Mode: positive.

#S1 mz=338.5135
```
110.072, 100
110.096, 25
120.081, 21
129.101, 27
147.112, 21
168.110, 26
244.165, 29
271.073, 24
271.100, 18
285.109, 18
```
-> Formula: undetermined. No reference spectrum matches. Elutes at 9.6 min.

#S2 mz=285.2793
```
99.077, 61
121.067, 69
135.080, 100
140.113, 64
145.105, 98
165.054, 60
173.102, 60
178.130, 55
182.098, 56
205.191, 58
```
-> Tentative composition C18H37O2+. Some main peaks are unassigned, so the spectrum may be mixed. Elutes at 10.9 min.

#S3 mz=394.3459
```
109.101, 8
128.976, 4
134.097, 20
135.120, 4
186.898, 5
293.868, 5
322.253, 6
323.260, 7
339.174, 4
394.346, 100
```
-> Likely DODPA, CC(C)(C)CC(C)(C)c1ccc(Nc2ccc(C(C)(C)CC(C)(C)C)cc2)cc1 (C28H43N, [M+H]+). Elutes at 18.9 min.

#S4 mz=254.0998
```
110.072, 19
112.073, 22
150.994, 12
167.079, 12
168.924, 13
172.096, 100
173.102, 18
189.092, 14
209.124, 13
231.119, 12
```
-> Formula: undetermined. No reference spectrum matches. Elutes at 13.4 min.

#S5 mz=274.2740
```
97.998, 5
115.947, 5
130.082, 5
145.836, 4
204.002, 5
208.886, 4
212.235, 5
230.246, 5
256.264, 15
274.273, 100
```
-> Tentative composition C16H36NO2+. Elutes at 10.0 min.

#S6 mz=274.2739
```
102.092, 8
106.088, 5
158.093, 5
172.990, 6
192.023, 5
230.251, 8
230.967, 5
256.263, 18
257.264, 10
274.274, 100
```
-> Tentative composition C16H36NO2+. Elutes at 14.0 min.

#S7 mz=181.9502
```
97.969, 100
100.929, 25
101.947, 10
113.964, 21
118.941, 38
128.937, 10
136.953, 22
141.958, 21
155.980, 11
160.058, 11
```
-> Reads as inorganic or metal-containing ion. A better scan would help confirm this. Estimated probability 0.78. Elutes at 17.1 min.

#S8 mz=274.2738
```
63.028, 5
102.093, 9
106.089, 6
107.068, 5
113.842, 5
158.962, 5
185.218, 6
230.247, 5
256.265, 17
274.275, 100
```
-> Tentative composition C16H36NO2+. Elutes at 18.0 min.

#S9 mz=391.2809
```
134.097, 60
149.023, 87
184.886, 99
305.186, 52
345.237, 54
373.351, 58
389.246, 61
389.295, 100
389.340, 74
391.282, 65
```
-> Tentative composition C24H39O4+. A better scan would help confirm this. Some main peaks are unassigned, so the spectrum may be mixed. Elutes at 14.9 min.

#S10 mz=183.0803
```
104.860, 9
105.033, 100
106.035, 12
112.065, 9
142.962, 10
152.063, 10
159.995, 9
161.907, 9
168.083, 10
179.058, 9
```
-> Ion C13H11O+, likely [M+H]+ of C13H10O; structure open. Estimated probability 0.87. Elutes at 14.2 min.
Fragment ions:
- 105.033 C7H5O+ (loss of C6H6)
Possible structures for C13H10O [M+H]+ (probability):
- Benzophenone, O=C(c1ccccc1)c1ccccc1 43%
- 2-cyclopenta-2,4-dien-1-ylidene-1-phenylethanone, O=C(C=C1C=CC=C1)c1ccccc1 4%
- Atractylodin, CC=CC#CC#CC=Cc1ccco1 4%
- none of these 49%

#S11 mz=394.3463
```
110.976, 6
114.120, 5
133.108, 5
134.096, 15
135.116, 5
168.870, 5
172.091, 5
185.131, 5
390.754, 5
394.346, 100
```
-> Tentative composition C28H44N+. A better scan would help confirm this. Elutes at 6.9 min.

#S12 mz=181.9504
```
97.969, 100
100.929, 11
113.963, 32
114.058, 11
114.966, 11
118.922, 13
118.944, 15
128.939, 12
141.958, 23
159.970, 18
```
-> Reads as inorganic or metal-containing ion. A better scan would help confirm this. Estimated probability 0.77. Elutes at 9.0 min.

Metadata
MS platform: maXis
Run details: run type: blank
Data set: Cave Bacteria Metabolic Profiling
